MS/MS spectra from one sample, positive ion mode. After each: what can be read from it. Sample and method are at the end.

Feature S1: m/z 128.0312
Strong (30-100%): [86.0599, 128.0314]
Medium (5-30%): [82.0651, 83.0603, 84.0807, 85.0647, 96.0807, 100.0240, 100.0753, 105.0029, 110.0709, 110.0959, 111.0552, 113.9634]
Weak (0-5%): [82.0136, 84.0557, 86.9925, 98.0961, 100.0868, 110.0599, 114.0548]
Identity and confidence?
No confident formula. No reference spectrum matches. Retention time: 0.3 min.

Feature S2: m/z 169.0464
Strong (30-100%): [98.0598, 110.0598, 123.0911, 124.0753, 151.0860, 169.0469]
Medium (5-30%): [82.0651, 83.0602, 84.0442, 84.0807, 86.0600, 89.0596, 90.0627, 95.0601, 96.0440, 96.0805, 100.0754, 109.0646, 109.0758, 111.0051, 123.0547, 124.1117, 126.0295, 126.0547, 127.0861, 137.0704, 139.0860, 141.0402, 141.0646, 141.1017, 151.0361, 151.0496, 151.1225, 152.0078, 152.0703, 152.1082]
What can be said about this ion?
Tentative composition C6H10NaO4+. Another ion of the same compound would help confirm this. Retention time: 0.4 min.

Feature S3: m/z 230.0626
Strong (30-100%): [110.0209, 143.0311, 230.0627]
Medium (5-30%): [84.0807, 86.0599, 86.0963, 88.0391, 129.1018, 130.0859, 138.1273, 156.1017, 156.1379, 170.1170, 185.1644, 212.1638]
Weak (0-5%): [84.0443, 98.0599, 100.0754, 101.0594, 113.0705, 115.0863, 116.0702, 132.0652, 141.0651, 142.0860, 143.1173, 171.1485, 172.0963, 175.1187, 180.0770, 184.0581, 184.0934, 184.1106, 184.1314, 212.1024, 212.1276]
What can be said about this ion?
C7H13NNaO6+; most likely C7H13NO6 as [M+Na]+. No structure assigned. Retention time: 0.4 min.
Annotated peaks: 84.0807: C5H10N+; 86.0599: C4H8NO+; 88.0391: C3H6NO2+; 101.0594: C5H9O2+; 110.0209: C3H5NNaO2+; 143.0311: C4H8NaO4+; 230.0627: C7H13NNaO6+ (precursor)

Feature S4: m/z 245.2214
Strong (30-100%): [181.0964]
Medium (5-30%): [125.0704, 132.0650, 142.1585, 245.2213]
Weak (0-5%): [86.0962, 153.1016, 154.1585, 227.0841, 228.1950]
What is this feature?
Small ions: 142.1585 C9H20N+. No confident formula. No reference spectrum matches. Retention time: 0.5 min.

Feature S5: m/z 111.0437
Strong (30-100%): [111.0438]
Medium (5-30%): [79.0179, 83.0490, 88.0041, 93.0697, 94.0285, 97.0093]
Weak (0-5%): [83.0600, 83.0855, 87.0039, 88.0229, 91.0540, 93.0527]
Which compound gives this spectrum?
Ion formula C6H7O2+; adduct and structure open. Retention time: 0.7 min.

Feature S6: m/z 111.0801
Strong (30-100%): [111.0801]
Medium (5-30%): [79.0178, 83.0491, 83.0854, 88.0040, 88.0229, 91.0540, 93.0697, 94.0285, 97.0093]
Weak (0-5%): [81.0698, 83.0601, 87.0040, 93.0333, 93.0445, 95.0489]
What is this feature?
C7H11O+; most likely C7H10O as [M+H]+. No structure assigned. Retention time: 1.1 min.

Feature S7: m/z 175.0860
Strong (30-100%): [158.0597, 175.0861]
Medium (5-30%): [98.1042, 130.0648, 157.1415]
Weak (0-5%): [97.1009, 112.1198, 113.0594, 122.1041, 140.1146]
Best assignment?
C10H11N2O+; most likely C10H10N2O as [M+H]+. No structure assigned. Retention time: 1.1 min.
Annotated peaks: 130.0648: C9H8N+; 158.0597: C10H8NO+; 175.0861: C10H11N2O+ (precursor)

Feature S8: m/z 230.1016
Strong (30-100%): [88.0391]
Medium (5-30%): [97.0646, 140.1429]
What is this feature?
Tentative composition C10H16NO5+. Class: Carboxylic acids and derivatives. Retention time: 1.2 min.
Annotated peaks: 88.0391: C3H6NO2+; 97.0646: C6H9O+

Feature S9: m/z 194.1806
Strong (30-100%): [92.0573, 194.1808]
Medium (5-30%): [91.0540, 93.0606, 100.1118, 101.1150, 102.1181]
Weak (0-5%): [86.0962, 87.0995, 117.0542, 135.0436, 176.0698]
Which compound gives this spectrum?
No confident formula. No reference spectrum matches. Retention time: 1.4 min.

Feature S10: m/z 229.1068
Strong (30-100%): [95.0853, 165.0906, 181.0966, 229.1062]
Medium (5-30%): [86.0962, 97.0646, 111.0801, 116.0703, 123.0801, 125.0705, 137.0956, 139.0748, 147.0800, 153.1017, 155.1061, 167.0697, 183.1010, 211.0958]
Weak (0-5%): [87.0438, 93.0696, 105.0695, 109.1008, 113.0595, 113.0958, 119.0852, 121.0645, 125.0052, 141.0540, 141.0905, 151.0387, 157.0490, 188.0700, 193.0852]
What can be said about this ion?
C11H17O5+; most likely C11H16O5 as [M+H]+. No structure assigned. Retention time: 1.5 min.
Annotated peaks: 95.0853: C7H11+; 97.0646: C6H9O+; 111.0801: C7H11O+; 113.0958: C7H13O+; 123.0801: C8H11O+; 137.0956: C9H13O+; 139.0748: C8H11O2+; 141.0905: C8H13O2+; 147.0800: C10H11O+; 155.1061: C9H15O2+; 165.0906: C10H13O2+; 167.0697: C9H11O3+; 183.1010: C10H15O3+; 211.0958: C11H15O4+; 229.1062: C11H17O5+ (precursor)

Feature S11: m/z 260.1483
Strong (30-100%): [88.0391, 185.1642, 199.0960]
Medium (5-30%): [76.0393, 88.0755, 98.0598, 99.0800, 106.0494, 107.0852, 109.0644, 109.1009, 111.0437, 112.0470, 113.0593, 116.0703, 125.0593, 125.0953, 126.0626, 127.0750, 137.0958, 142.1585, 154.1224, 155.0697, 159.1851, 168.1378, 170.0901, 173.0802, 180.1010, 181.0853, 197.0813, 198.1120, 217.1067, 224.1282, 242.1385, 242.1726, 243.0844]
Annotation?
C12H22NO5+; most likely C12H21NO5 as [M+H]+. No structure assigned. Retention time: 1.5 min.
Annotated peaks: 76.0393: C2H6NO2+; 88.0391: C3H6NO2+; 88.0755: C4H10NO+; 98.0598: C5H8NO+; 99.0800: C6H11O+; 106.0494: C3H8NO3+; 107.0852: C8H11+; 109.0644: C7H9O+; 109.1009: C8H13+; 111.0437: C6H7O2+; 113.0593: C6H9O2+; 116.0703: C5H10NO2+; 125.0593: C7H9O2+; 125.0953: C8H13O+; 127.0750: C7H11O2+; 137.0958: C9H13O+; 142.1585: C9H20N+; 154.1224: C9H16NO+; 155.0697: C8H11O3+; 168.1378: C10H18NO+; 173.0802: C8H13O4+; 180.1010: C10H14NO2+; 181.0853: C10H13O3+; 198.1120: C10H16NO3+; 199.0960: C10H15O4+; 217.1067: C10H17O5+; 224.1282: C12H18NO3+; 242.1385: C12H20NO4+

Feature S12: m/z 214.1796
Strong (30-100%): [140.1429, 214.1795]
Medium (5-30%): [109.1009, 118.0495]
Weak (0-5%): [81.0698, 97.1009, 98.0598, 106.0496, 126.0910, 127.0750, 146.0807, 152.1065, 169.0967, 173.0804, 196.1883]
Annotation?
C12H24NO2+; most likely C12H23NO2 as [M+H]+. No structure assigned. Class: Carboxylic acids and derivatives. Retention time: 1.7 min.
Annotated peaks: 98.0598: C5H8NO+; 109.1009: C8H13+; 126.0910: C7H12NO+; 127.0750: C7H11O2+; 140.1429: C9H18N+; 152.1065: C9H14NO+; 214.1795: C12H24NO2+ (precursor)

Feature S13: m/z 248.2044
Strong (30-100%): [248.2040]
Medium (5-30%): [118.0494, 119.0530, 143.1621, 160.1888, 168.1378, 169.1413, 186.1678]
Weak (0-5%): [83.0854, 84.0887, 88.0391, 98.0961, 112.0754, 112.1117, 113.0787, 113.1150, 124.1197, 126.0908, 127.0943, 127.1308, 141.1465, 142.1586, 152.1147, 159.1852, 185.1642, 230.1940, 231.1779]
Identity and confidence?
Tentative composition C12H27N2O3+. What was isolated is the M+1 isotope of that ion. Retention time: 1.7 min.

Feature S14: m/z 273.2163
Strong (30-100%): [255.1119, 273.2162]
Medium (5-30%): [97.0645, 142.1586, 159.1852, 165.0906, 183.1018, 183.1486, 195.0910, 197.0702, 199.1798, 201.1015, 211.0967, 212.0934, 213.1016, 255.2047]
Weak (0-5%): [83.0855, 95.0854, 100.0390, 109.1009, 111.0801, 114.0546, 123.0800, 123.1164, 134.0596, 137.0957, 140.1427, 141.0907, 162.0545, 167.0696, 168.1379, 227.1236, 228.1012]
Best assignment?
Ion formula C14H29N2O3+; adduct and structure open. Another ion of the same compound would help confirm this. Retention time: 1.9 min.

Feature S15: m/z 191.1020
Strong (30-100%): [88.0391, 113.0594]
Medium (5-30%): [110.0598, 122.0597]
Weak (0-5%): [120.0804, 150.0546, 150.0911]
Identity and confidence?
[M+NH4]+ of C7H11NO4, probably 2-carbamoyloxyethyl 2-methylprop-2-enoate, C=C(C)C(=O)OCCOC(N)=O. Retention time: 2.0 min.
Annotated peaks: 88.0391: C3H6NO2+; 110.0598: C6H8NO+; 113.0594: C6H9O2+ (piece *CCOC(=O)C(=C)C)
Candidates for C7H11NO4 [M+NH4]+, with the chance of each: 2-carbamoyloxyethyl 2-methylprop-2-enoate, C=C(C)C(=O)OCCOC(N)=O: 0.81; none of these: 0.19

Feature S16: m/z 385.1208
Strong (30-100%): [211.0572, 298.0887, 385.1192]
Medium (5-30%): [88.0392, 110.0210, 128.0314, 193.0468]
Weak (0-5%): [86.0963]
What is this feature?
Small ions: 88.0392 C3H6NO2+. Candidate ion formulas, none certain: C14H22N2NaO9+ (95% of fragment height). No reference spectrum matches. Retention time: 2.0 min.

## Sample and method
Sample origin: Homo sapiens
Mass spectrometer: Q Exactive
Extract: methanol-water (1:1)
Clinical group: no disease reported
Method: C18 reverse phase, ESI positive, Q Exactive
Material: tooth powder
Dataset: phase2 1000 teeth
Tags: Teeth, Stains
MassIVE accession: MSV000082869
